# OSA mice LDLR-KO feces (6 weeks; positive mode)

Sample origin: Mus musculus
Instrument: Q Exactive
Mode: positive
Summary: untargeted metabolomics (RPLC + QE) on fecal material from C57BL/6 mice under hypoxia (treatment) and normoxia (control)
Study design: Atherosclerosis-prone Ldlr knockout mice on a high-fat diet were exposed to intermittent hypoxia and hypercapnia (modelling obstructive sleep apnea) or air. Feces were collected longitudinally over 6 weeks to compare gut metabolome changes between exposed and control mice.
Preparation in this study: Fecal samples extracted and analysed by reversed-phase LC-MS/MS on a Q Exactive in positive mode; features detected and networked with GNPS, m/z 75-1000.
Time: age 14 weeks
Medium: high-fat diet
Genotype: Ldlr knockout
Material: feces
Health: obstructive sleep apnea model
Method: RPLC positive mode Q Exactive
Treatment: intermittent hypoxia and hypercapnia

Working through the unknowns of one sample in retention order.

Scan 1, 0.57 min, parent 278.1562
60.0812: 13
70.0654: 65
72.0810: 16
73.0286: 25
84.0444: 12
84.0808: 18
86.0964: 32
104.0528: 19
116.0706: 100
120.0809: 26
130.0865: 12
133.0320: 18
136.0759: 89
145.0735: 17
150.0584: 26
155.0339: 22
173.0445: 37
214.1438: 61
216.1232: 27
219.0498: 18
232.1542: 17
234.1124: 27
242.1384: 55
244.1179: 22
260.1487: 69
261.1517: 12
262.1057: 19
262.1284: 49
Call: Fragments with one fitting formula: 120.0809 C8H10N+, 86.0964 C5H12N+, 84.0808 C5H10N+, 84.0444 C4H6NO+, 73.0286 C3H5O2+, 72.0810 C4H10N+, 70.0654 C4H8N+, 60.0812 C3H10N+. Commonly read as 120.0809 (phenylalanine immonium), 86.0964 (leucine or isoleucine immonium), 84.0808 (lysine or pipecolate immonium), though other structures fit. Formula: undetermined. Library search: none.

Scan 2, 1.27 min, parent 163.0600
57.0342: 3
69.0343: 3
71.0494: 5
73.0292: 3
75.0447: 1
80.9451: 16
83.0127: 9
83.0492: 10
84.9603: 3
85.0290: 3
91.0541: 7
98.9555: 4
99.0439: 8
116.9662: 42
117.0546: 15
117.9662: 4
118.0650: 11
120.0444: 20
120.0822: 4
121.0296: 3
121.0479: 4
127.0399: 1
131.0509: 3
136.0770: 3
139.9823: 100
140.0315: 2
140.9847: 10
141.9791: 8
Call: Composition C6H11O5+; not identified further. Some main peaks are unassigned, so the spectrum may be mixed.

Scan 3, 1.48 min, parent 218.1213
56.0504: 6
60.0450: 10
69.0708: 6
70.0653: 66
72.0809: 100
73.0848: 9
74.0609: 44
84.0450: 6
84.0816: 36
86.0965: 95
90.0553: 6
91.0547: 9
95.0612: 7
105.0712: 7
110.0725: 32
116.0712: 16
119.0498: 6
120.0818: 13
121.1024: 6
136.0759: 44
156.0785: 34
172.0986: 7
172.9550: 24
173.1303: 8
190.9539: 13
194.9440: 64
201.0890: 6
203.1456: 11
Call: Formula candidates: C10H20NO2S+ (64% of fragment height). The first would be C10H19NO2S as [M+H]+. Assuming C10H20NO2S+: main product ions: 136.0759 C8H10NO+, 120.0818 C8H10N+, 119.0498 C8H7O+, 116.0712 C5H10NO2+, 91.0547 C7H7+, 90.0553 C3H8NO2+, 86.0965 C5H12N+, 84.0816 C5H10N+, 84.0450 C4H6NO+, 74.0609 C3H8NO+, 72.0809 C4H10N+, 70.0653 C4H8N+, 69.0708 C5H9+, 60.0450 C2H6NO+, 56.0504 C3H6N+. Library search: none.

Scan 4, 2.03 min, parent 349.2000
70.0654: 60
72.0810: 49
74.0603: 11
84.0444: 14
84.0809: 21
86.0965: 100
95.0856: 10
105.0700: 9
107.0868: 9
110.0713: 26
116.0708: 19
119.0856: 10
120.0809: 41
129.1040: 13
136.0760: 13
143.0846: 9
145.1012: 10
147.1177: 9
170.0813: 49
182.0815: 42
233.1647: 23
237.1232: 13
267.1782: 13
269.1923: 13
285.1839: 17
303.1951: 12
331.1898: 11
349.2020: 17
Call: Precursor loses H2O to 331.1898, CH2O2 to 303.1951, CH2O2 + H2O to 285.1839. Fragments with one fitting formula: 147.1177 C11H15+, 145.1012 C11H13+, 136.0760 C8H10NO+, 120.0809 C8H10N+, 119.0856 C9H11+, 116.0708 C5H10NO2+, 105.0700 C8H9+, 95.0856 C7H11+, 86.0965 C5H12N+, 84.0809 C5H10N+, 84.0444 C4H6NO+, 74.0603 C3H8NO+, 72.0810 C4H10N+, 70.0654 C4H8N+. Commonly read as 120.0809 (phenylalanine immonium), 86.0965 (leucine or isoleucine immonium), 84.0809 (lysine or pipecolate immonium), though other structures fit. Formula: undetermined. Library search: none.

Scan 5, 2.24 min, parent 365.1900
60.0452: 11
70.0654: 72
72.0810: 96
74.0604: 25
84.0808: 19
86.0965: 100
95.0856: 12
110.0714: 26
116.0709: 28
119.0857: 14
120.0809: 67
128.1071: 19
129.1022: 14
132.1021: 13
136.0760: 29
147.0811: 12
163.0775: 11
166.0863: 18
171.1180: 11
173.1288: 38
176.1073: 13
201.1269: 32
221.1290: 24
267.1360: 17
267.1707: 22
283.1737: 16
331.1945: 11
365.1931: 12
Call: Formula candidates: C19H29N2O3S+ (92% of fragment height); C15H29N2O8+ (92% of fragment height). The first would be C19H28N2O3S as [M+H]+. Assuming C19H29N2O3S+: fragments: 283.1737 C16H27O2S+, 267.1707 C14H23N2O3+, 221.1290 C12H17N2O2+, 201.1269 C14H17O+, 176.1073 C11H14NO+, 173.1288 C8H17N2O2+, 171.1180 C13H15+, 166.0863 C9H12NO2+, 147.0811 C10H11O+, 136.0760 C8H10NO+, 132.1021 C6H14NO2+, 129.1022 C6H13N2O+, 128.1071 C7H14NO+, 120.0809 C8H10N+, 119.0857 C9H11+, 116.0709 C5H10NO2+, 95.0856 C7H11+, 86.0965 C5H12N+, 84.0808 C5H10N+, 74.0604 C3H8NO+, 72.0810 C4H10N+, 70.0654 C4H8N+, 60.0452 C2H6NO+. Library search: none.

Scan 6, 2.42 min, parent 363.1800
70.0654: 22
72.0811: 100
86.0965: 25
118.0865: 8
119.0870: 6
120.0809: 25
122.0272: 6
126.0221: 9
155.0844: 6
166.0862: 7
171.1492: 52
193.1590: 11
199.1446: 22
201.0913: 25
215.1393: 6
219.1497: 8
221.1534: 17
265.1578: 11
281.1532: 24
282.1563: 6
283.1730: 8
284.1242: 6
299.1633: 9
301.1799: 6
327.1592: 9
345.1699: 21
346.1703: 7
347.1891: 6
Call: Precursor loses H2O to 345.1699. Fragments with one fitting formula: 120.0809 C8H10N+, 118.0865 C5H12NO2+, 86.0965 C5H12N+, 72.0811 C4H10N+, 70.0654 C4H8N+. Commonly read as 120.0809 (phenylalanine immonium), 86.0965 (leucine or isoleucine immonium), 70.0654 (proline immonium), though other structures fit. Formula: undetermined. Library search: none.

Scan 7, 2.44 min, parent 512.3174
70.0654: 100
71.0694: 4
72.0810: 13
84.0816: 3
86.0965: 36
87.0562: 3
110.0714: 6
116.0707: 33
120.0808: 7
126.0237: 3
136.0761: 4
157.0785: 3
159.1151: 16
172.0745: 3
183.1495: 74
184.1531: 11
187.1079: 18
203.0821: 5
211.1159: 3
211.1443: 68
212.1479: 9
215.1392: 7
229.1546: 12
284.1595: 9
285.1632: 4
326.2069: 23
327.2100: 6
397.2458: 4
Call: Fragments with one fitting formula: 120.0808 C8H10N+, 116.0707 C5H10NO2+, 86.0965 C5H12N+, 72.0810 C4H10N+, 70.0654 C4H8N+. Commonly read as 86.0965 (leucine or isoleucine immonium), 70.0654 (proline immonium), though other structures fit. Formula: undetermined. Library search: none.

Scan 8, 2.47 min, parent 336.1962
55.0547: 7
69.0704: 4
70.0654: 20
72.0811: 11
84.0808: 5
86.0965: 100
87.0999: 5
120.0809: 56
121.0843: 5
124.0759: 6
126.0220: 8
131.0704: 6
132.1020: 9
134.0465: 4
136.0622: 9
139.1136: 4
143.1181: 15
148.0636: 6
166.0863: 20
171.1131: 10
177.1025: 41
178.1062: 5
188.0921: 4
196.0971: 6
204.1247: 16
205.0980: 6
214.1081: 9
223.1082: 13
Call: Fragments with one fitting formula: 120.0809 C8H10N+, 86.0965 C5H12N+, 84.0808 C5H10N+, 72.0811 C4H10N+, 70.0654 C4H8N+, 55.0547 C4H7+. Commonly read as 120.0809 (phenylalanine immonium), 86.0965 (leucine or isoleucine immonium), 70.0654 (proline immonium), though other structures fit. Formula: undetermined. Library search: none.
